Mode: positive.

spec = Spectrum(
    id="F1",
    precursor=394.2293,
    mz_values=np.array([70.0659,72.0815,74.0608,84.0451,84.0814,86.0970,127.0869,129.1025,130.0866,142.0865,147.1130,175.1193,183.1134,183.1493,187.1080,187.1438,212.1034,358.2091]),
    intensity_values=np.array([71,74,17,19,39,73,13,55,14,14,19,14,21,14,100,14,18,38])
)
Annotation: Mass differences fit 2 H2O to 358.2091. Fragments with one fitting formula: 147.1130 C6H15N2O2+, 86.0970 C5H12N+, 84.0814 C5H10N+, 84.0451 C4H6NO+, 74.0608 C3H8NO+, 72.0815 C4H10N+, 70.0659 C4H8N+. Possible markers: 86.0970 (leucine or isoleucine immonium), 84.0814 (lysine or pipecolate immonium), 84.0451 (glutamate or glutamine fragment). RT 8.0 min.

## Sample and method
Organism or sample type: Mus musculus
Instrument: Q-Exactive
Study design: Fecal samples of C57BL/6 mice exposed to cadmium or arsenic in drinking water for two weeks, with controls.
Strain: C57BL/6
Material: feces
Medium: drinking water
Time: 2 weeks exposure
Method: nanoLC Q-Exactive positive DDA
Dataset: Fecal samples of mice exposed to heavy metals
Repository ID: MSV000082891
